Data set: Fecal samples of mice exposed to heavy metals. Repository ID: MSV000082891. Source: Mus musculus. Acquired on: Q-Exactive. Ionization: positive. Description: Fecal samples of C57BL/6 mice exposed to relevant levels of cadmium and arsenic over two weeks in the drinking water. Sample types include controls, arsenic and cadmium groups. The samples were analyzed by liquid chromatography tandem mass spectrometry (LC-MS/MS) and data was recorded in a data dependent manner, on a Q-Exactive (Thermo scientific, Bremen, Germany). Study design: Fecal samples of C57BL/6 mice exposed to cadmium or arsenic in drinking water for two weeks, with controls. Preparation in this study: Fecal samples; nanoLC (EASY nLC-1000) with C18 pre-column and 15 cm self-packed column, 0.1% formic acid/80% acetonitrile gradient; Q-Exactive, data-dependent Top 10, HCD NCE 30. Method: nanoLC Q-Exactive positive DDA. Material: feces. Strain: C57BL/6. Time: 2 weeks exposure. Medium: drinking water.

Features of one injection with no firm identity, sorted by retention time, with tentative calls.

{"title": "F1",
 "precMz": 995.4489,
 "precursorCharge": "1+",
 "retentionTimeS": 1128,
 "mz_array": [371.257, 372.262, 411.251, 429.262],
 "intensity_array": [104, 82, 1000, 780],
 "assignment": ["C22H36NaO3+", "", "C24H36NaO4+", ""]}
Annotation: Best ion formula, uncertain: C48H76NaO16S2+. Another ion of the same compound would help confirm this.

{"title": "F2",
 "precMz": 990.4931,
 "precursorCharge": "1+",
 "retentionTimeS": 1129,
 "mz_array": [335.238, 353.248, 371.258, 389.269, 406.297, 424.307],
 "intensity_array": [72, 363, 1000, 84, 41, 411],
 "assignment": ["C24H31O+", "C24H33O2+", "C24H35O3+", "C24H37O4+", "C24H40NO4+", ""]}
Annotation: Ion C48H80NO16S2+, likely [2M+NH4]+ of C24H38O8S; structure open. Another ion of the same compound would help confirm this.

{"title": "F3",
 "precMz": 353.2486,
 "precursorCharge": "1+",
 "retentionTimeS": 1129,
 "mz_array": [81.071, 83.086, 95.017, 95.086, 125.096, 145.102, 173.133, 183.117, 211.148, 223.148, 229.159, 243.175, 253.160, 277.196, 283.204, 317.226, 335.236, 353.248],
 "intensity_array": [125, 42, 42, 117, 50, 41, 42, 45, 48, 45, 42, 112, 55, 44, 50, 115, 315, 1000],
 "assignment": ["C6H9+", "C6H11+", "", "C7H11+", "C8H13O+", "C11H13+", "C13H17+", "C14H15+", "C16H19+", "C17H19+", "C16H21O+", "C17H23O+", "C18H21O+", "C21H25+ loss of C3H8O2", "", "", "", "precursor"]}
Annotation: Best ion formula, uncertain: C24H33O2+.

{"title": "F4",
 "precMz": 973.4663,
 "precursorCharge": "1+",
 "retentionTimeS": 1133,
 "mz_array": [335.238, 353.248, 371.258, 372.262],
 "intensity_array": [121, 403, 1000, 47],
 "assignment": ["C24H31O+", "C24H33O2+", "C24H35O3+", ""]}
Annotation: Best ion formula, uncertain: C48H77O16S2+. Another ion of the same compound would help confirm this.

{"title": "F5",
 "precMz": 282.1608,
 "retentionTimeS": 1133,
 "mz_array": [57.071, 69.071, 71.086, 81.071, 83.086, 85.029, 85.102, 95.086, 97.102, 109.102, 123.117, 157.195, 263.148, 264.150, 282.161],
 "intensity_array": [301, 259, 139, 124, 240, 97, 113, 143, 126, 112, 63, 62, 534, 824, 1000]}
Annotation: Losses from the precursor: H2O to 264.150. Fragments with one fitting formula: 123.117 C9H15+, 109.102 C8H13+, 97.102 C7H13+, 95.086 C7H11+, 85.102 C6H13+, 83.086 C6H11+, 81.071 C6H9+, 71.086 C5H11+, 69.071 C5H9+, 57.071 C4H9+. No formula scored well. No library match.

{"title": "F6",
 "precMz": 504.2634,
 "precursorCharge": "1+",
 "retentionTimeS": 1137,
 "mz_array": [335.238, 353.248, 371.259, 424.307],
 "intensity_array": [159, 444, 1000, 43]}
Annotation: Best ion formula, uncertain: C24H42NO8S+. Another ion of the same compound would help confirm this.

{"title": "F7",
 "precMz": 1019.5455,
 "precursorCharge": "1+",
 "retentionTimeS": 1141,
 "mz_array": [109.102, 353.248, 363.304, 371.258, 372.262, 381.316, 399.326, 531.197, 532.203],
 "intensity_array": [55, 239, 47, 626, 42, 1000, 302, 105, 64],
 "assignment": ["C8H13+", "C24H33O2+", "", "C24H35O3+", "", "C27H41O+", "C27H43O2+", "", ""]}
Annotation: Best ion formula, uncertain: C50H83O21+.
Structure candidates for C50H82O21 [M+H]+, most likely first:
- CC1CCC2(OC1)OC1CC3C4CCC5CC(OC6OC(COC7OCC(OC8OC(C)C(O)C(O)C8OC8OC(CO)C(O)C(O)C8O)C(O)C7O)C(O)C(O)C6O)CCC5(C)C4CCC3(C)C1C2C (7%)
- CC1CCC2(OC1)OC1CC3C4CCC5CC(OC6OC(COC7OC(CO)C(OC8OC(C)C(O)C(OC9OCC(O)C(O)C9O)C8O)C(O)C7O)C(O)C(O)C6O)CCC5(C)C4CCC3(C)C1C2C (in silico) (3%)
- CC1CCC2(OC1)OC1CC3C4CCC5CC(OC6OC(C)C(OC7OC(CO)C(OC8OC(CO)C(O)C(OC9OCC(O)C(O)C9O)C8O)C(O)C7O)C(O)C6O)CCC5(C)C4CCC3(C)C1C2C (in silico) (3%)
- not listed (87%)

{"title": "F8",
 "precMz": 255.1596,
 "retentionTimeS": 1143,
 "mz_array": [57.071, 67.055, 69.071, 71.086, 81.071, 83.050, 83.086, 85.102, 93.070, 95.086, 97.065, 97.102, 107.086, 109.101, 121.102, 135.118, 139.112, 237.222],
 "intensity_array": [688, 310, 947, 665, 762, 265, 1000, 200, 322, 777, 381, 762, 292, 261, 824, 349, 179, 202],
 "assignment": ["C4H9+", "C5H7+", "C5H9+", "C5H11+", "C6H9+", "C5H7O+", "C6H11+", "C6H13+", "C7H9+", "C7H11+", "C6H9O+", "C7H13+", "C8H11+", "C8H13+", "C9H13+", "C10H15+", "C9H15O+", ""]}
Annotation: Ion C14H23O4+, likely [M+H]+ of C14H22O4; structure open.

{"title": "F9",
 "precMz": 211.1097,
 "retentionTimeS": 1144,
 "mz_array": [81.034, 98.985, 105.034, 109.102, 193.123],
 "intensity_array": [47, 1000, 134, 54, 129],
 "assignment": ["C5H5O+", "H4O4P+", "", "C8H13+", ""]}
Annotation: Tentatively Di-n-butyl phosphate, CCCCOP(=O)(O)OCCCC or a related isomer (C8H19O4P, [M+H]+). Class: Organic phosphoric acids and derivatives.
Structure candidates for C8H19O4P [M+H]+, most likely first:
- Di-n-butyl phosphate, CCCCOP(=O)(O)OCCCC (37%)
- not listed (63%)

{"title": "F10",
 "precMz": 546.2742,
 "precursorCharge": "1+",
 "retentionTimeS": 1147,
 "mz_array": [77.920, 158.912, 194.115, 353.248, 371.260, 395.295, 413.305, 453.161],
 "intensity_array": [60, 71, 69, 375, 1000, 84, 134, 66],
 "assignment": ["", "", "", "C24H33O2+", "C24H35O3+", "", "", ""]}
Annotation: Best ion formula, uncertain: C26H44NO9S+.

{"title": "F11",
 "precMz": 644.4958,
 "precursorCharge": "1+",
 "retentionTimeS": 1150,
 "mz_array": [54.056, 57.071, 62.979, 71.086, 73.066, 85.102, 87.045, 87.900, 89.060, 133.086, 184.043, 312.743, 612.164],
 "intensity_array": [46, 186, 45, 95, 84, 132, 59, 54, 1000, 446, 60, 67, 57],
 "assignment": ["", "C4H9+", "", "C5H11+", "C4H9O+", "C6H13+", "C4H7O2+", "", "C4H9O2+", "C6H13O3+", "", "", ""]}
Annotation: Tentatively CCCCCCCCCCCCOCCOCCOCCOCCOCCOCCOCCOCCOCCOCCO or a related isomer (C32H66O11, [M+NH4]+). Class: Organooxygen compounds.
Structure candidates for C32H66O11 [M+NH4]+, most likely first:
- CCCCCCCCCCCCOCCOCCOCCOCCOCCOCCOCCOCCOCCOCCO (51%)
- not listed (49%)

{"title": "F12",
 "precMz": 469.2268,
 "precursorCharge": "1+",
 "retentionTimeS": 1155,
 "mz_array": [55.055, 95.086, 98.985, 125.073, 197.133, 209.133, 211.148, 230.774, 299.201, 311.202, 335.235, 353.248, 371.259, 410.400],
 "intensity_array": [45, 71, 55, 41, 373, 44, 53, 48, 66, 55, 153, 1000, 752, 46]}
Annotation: Fragments with one fitting formula: 95.086 C7H11+. Candidate ion formulas, none certain: C24H39O5P2+ (score 0.16, explains 75%). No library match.

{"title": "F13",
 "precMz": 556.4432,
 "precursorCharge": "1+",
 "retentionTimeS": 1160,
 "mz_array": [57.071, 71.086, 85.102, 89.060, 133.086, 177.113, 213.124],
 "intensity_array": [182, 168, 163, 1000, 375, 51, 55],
 "assignment": ["C4H9+", "C5H11+", "C6H13+", "C4H9O2+", "C6H13O3+", "C8H17O4+", ""]}
Annotation: Likely Octaethylene glycol monododecyl ether, CCCCCCCCCCCCOCCOCCOCCOCCOCCOCCOCCOCCO or a close isomer (C28H58O9, [M+NH4]+). Class: Organooxygen compounds.
Structure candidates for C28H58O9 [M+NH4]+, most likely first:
- Octaethylene glycol monododecyl ether, CCCCCCCCCCCCOCCOCCOCCOCCOCCOCCOCCOCCO (74%)
- not listed (26%)

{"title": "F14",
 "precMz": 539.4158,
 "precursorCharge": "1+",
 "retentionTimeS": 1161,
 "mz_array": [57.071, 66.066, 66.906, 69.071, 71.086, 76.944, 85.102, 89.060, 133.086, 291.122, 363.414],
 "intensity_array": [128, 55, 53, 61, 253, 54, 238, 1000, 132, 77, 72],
 "assignment": ["C4H9+", "", "", "C5H9+", "C5H11+", "", "C6H13+", "C4H9O2+", "C6H13O3+", "", ""]}
Annotation: Likely Octaethylene glycol monododecyl ether, CCCCCCCCCCCCOCCOCCOCCOCCOCCOCCOCCOCCO or a close isomer (C28H58O9, [M+H]+).
Structure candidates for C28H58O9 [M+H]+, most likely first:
- Octaethylene glycol monododecyl ether, CCCCCCCCCCCCOCCOCCOCCOCCOCCOCCOCCOCCO (70%)
- not listed (30%)

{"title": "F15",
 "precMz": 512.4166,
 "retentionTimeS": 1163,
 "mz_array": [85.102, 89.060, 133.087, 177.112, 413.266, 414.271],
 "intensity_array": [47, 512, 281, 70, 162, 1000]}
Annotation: Best ion formula, uncertain: C26H58NO8+. Some main peaks are unassigned, so the spectrum may be mixed.

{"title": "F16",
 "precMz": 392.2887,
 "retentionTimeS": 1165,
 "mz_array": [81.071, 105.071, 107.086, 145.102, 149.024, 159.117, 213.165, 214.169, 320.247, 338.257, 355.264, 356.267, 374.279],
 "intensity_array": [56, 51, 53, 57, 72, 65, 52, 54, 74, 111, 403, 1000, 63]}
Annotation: Composition C24H39O4+; not identified further. The selected precursor is its M+1 isotope peak.

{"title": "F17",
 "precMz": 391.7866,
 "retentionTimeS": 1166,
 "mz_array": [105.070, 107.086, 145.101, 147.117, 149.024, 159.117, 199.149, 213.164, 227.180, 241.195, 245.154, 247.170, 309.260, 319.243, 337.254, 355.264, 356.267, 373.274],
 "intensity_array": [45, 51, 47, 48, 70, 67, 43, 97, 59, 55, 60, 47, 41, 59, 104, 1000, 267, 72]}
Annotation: Fragments with one fitting formula: 159.117 C12H15+, 107.086 C8H11+. No formula scored well. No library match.

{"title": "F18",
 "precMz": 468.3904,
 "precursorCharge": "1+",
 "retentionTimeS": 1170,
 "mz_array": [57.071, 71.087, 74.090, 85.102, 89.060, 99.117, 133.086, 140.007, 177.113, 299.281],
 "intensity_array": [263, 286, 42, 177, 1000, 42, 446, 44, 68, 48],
 "assignment": ["C4H9+", "C5H11+", "", "C6H13+", "", "C7H15+", "", "", "", ""]}
Annotation: Tentatively Hexaethylene glycol monododecyl ether, CCCCCCCCCCCCOCCOCCOCCOCCOCCOCCO or a related isomer (C24H50O7, [M+NH4]+).
Structure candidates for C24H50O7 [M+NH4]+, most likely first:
- Hexaethylene glycol monododecyl ether, CCCCCCCCCCCCOCCOCCOCCOCCOCCOCCO (55%)
- not listed (45%)

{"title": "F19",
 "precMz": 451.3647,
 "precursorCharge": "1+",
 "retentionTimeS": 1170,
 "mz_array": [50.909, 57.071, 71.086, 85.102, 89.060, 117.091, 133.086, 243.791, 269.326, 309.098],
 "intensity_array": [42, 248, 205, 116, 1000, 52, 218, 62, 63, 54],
 "assignment": ["", "C4H9+", "C5H11+", "C6H13+", "", "C6H13O2+", "", "", "", ""]}
Annotation: Tentatively Hexaethylene glycol monododecyl ether, CCCCCCCCCCCCOCCOCCOCCOCCOCCOCCO or a related isomer (C24H50O7, [M+H]+).
Structure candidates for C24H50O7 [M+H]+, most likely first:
- Hexaethylene glycol monododecyl ether, CCCCCCCCCCCCOCCOCCOCCOCCOCCOCCO (55%)
- not listed (45%)

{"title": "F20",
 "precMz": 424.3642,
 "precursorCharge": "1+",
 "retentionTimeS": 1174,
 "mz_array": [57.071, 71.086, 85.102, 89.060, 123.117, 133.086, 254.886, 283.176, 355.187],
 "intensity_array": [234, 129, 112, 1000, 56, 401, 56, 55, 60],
 "assignment": ["C4H9+", "C5H11+", "C6H13+", "", "C9H15+", "", "", "", ""]}
Annotation: Tentatively Laureth-5, CCCCCCCCCCCCOCCOCCOCCOCCOCCO or a related isomer (C22H46O6, [M+NH4]+).
Structure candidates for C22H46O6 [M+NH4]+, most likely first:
- Laureth-5, CCCCCCCCCCCCOCCOCCOCCOCCOCCO (66%)
- CCCCCC(C)CCCCCOCCOCCOCCOCCOCCO (7%)
- CCCCCCCCC(C)CCOCCOCCOCCOCCOCCO (6%)
- CCCCCCC(C)CCCCOCCOCCOCCOCCOCCO (3%)
- not listed (18%)

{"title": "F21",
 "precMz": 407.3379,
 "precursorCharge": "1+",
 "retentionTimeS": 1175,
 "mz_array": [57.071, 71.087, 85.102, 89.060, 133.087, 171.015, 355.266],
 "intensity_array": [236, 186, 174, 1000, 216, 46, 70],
 "assignment": ["C4H9+", "C5H11+", "C6H13+", "", "", "", ""]}
Annotation: Likely Laureth-5, CCCCCCCCCCCCOCCOCCOCCOCCOCCO or a close isomer (C22H46O6, [M+H]+).
Structure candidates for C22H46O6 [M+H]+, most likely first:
- Laureth-5, CCCCCCCCCCCCOCCOCCOCCOCCOCCO (88%)
- not listed (12%)

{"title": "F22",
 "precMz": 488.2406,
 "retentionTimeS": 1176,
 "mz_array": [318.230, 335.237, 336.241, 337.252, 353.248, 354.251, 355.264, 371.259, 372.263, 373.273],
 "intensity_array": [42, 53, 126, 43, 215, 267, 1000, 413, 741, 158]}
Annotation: Best ion formula, uncertain: C24H39O8S+. The selected precursor is its M+1 isotope peak.

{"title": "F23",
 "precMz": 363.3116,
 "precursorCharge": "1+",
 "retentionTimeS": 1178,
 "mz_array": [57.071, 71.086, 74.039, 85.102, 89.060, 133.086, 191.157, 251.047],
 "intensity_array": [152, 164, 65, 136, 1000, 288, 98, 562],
 "assignment": ["C4H9+", "C5H11+", "", "C6H13+", "", "", "", ""]}
Annotation: Likely 3,6,9,12-Tetraoxatetracosan-1-ol, CCCCCCCCCCCCOCCOCCOCCOCCO or a close isomer (C20H42O5, [M+H]+).
Structure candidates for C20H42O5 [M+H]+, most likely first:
- 3,6,9,12-Tetraoxatetracosan-1-ol, CCCCCCCCCCCCOCCOCCOCCOCCO (86%)
- not listed (14%)

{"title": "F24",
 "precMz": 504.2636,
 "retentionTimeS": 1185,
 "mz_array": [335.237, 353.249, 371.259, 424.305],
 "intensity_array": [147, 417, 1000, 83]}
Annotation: Best ion formula, uncertain: C24H42NO8S+. Another ion of the same compound would help confirm this.

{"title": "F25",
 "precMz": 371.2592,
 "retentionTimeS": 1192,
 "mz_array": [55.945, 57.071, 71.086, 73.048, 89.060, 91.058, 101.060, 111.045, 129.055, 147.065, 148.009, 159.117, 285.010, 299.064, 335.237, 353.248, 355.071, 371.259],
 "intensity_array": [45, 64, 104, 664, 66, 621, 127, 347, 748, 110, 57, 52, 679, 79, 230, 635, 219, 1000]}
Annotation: Composition C24H35O3+; not identified further. A better scan would help confirm this.

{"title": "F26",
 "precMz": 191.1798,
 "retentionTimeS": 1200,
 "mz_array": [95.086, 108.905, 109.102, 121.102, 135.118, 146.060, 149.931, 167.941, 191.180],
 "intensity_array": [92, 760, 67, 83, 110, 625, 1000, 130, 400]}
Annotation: Best ion formula, uncertain: C14H23+. This spectrum alone may not be enough to confirm it. Some main peaks are unassigned, so the spectrum may be mixed.
